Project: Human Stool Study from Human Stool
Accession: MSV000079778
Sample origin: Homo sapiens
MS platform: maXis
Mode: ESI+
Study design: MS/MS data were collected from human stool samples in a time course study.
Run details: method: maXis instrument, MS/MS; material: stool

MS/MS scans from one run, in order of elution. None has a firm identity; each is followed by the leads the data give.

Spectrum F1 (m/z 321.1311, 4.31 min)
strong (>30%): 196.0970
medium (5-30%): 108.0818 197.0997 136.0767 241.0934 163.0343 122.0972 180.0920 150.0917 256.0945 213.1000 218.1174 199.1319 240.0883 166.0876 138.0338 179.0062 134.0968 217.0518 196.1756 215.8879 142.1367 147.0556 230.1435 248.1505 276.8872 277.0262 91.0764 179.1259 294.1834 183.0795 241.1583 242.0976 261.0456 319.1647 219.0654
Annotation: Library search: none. No formula scored well. By mass alone: 108.0818 C7H10N+, 91.0764 C4H11O2+.

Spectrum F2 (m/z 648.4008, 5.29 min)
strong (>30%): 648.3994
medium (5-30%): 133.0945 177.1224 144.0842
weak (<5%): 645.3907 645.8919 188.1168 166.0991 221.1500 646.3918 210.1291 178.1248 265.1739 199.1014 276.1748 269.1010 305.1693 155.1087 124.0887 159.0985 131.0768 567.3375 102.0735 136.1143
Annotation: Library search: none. No formula scored well. By mass alone: 155.1087 C9H15O2+, 136.1143 C9H14N+.

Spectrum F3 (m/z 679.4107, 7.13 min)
strong (>30%): 133.0866 [C6H13O3+] 177.1120 [C8H17O4+] 102.0681 124.0814 146.0940
medium (5-30%): 144.0776 166.0901 155.0988 221.1375 [C10H21O5+] 190.1192 175.0950 [C8H15O4+] 168.1056 188.1041 210.1196 117.0915 [C6H13O2+] 134.0907 131.0680 111.0732 137.0620 [C8H9O2+] 232.1293 569.3052 178.1150 419.2231
weak (<5%): 157.0840 174.0718 463.2539 199.1228 212.1311 115.0762 [C6H11O2+] 525.2870 165.0833 613.3358 159.1019 113.0591 657.3716 435.2284
Annotation: [M+H]+ of C30H62O16; probably HO-PEG15-OH, OCCOCCOCCOCCOCCOCCOCCOCCOCCOCCOCCOCCOCCOCCOCCO or a near isomer. Estimated probability 0.86.
Possible structures for C30H62O16 [M+H]+ (probability): HO-PEG15-OH, OCCOCCOCCOCCOCCOCCOCCOCCOCCOCCOCCOCCOCCOCCOCCO (0.30) | other (0.70)

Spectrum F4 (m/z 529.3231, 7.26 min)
strong (>30%): 133.0874 [C6H13O3+] 102.0688 177.1132 [C8H17O4+] 124.0827
medium (5-30%): 146.0940 240.1144 144.0749 168.1064 155.1002 196.0847 131.0722 [C6H11O3+] 166.0919 321.1172 160.0442 161.0813 [C7H13O4+] 117.0946 233.0750 481.2641 [C22H41O11+ (loss of C2H8O)] 174.0743 138.0295 188.1024 115.0783 251.0923 [C13H15O5+] 210.1110 190.1182 419.2254 403.7143 178.1155 432.0918 159.1033 [C8H15O3+] 420.2249 453.1888 327.1950 339.6806 438.2466 482.2570
Annotation: Best ion formula, uncertain: C24H49O12+. This ion alone may not settle the call. Estimated probability 0.78.

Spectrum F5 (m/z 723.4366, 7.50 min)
strong (>30%): 133.0870 [C6H13O3+] 177.1127 [C8H17O4+] 102.0688 124.0810 146.0941
medium (5-30%): 155.0993 221.1373 [C10H21O5+] 144.0771 168.1061 188.1031 166.0892 175.0952 [C8H15O4+] 117.0925 [C6H13O2+] 131.0706 [C6H11O3+] 262.1304 113.0597 [C6H9O2+] 134.0887 199.1261 178.1140 190.1198 210.1157 201.1109 [C10H17O4+] 212.1312 283.1780 [C12H27O7+] 199.0949 [C10H15O4+] 243.1201 [C19H15+] 219.1201 115.0766 [C6H11O2+]
weak (<5%): 207.7823 111.0733 437.2350 481.2748 120.0792 193.1104 287.1409 [C21H19O+] 232.1279
Annotation: [M+H]+ of C32H66O17; probably HO-PEG16-OH, OCCOCCOCCOCCOCCOCCOCCOCCOCCOCCOCCOCCOCCOCCOCCOCCO or a near isomer. Estimated probability 0.89.
Possible structures for C32H66O17 [M+H]+ (probability): HO-PEG16-OH, OCCOCCOCCOCCOCCOCCOCCOCCOCCOCCOCCOCCOCCOCCOCCOCCO (0.44) | other (0.56)

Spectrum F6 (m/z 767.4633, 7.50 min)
strong (>30%): 133.0864 [C6H13O3+] 177.1120 [C8H17O4+] 102.0682 124.0814 146.0943
medium (5-30%): 144.0772 166.0911 188.1029 221.1382 [C10H21O5+] 155.0988 168.1067 190.1209 210.1154 117.0899 [C6H13O2+] 131.0710 [C6H11O3+] 199.1264 134.0890 175.0945 178.1152 113.0583 [C6H9O2+] 219.1226 [C10H19O5+] 115.0768 [C6H11O2+] 276.1575 265.1647 [C12H25O6+] 232.1274 254.1442 165.0803 331.1758 [C16H27O7+] 87.0451 [C4H7O2+] 481.2645 159.1014 [C8H15O3+]
weak (<5%): 393.2082 [C25H29O4+] 350.1822 193.1101 233.0701 287.1491 [C14H23O6+]
Annotation: [M+H]+ of C34H70O18; probably HO-PEG17-OH, OCCOCCOCCOCCOCCOCCOCCOCCOCCOCCOCCOCCOCCOCCOCCOCCOCCO or a near isomer. Estimated probability 0.74.
Possible structures for C34H70O18 [M+H]+ (probability): HO-PEG17-OH, OCCOCCOCCOCCOCCOCCOCCOCCOCCOCCOCCOCCOCCOCCOCCOCCOCCO (0.29) | other (0.71)

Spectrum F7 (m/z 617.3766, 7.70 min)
strong (>30%): 133.0878 [C6H13O3+] 177.1128 [C8H17O4+] 102.0699 124.0816
medium (5-30%): 146.0948 144.0790 155.1028 175.0960 [C8H15O4+] 131.0750 286.1471 221.1393 [C10H21O5+] 166.0942 190.1228 131.0627 159.1023 [C8H15O3+] 115.0778 111.0773 182.0609 265.1635 [C12H25O6+] 287.1505 [C14H23O6+] 210.1181 168.1088 188.1060 134.0884 251.0764 [C9H15O8+] 103.0684 147.0998 178.1160 161.0642 174.0716 437.1894 [C15H33O14+] 316.3672 335.2136 199.1307 191.0898 [C8H15O5+] 613.3463
Annotation: Best ion formula, uncertain: C28H57O14+. Estimated probability 0.69.
Possible structures (probability): HO-PEG14-OH, OCCOCCOCCOCCOCCOCCOCCOCCOCCOCCOCCOCCOCCOCCO as [M+H-H2O]+ (0.30) | C1COCCOCCOCCOCCOCCOCCOCCOCCOCCOCCOCCOCCOCCO1 as [M+H]+ (0.26) | other (0.44)

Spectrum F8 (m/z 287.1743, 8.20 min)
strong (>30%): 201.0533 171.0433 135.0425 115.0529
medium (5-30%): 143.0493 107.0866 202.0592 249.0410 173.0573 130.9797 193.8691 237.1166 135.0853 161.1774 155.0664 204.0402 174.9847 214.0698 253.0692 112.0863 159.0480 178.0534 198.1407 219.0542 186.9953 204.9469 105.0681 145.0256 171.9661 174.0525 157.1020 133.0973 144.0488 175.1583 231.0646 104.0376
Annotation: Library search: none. No formula scored well. By mass alone: 161.1774 C7H21N4+, 107.0866 C8H11+.

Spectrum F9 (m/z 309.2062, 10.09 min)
strong (>30%): 137.0609 [C8H9O2+] 149.1335 [C11H17+] 109.1026 [C8H13+]
medium (5-30%): 95.0871 [C7H11+] 137.1341 [C10H17+] 135.1176 [C10H15+] 121.1022 [C9H13+] 167.1054 [C10H15O2+] 213.1639 [C16H21+ (loss of C2H8O4)] 109.0675 119.0852 [C9H11+] 151.0760 [C9H11O2+] 113.0602 [C6H9O2+] 161.0945 133.1006 [C10H13+] 148.0885 175.1199 123.1175 [C9H15+] 138.0626 147.1185 [C11H15+] 163.1500 [C12H19+] 147.0775 165.1669 105.0674 149.1095 169.1596 [C11H21O+] 151.1147 165.8691 136.9386 125.1346 [C9H17+] 161.0155 163.1103 [C11H15O+] 210.9720 171.0911 187.2398 205.1887
Annotation: Best ion formula, uncertain: C18H29O4+. Estimated probability 0.66.
Possible structures for C18H28O4 [M+H]+ (probability): 5-O-Methylembelin, CCCCCCCCCCCC1=C(O)C(=O)C=C(OC)C1=O (0.25) | CC(C)=CCCC(C)=CCCC(C)=CCOC(=O)CC(=O)O (0.10) | other (0.65)

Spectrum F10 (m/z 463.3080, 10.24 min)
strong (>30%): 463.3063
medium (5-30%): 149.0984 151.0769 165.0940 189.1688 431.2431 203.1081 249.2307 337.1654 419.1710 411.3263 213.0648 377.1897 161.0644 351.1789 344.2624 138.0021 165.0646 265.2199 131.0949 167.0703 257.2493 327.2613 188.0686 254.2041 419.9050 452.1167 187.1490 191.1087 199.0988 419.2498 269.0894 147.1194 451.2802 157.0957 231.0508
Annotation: Best ion formula, uncertain: C27H43O6+. This spectrum alone may not be enough to confirm it.
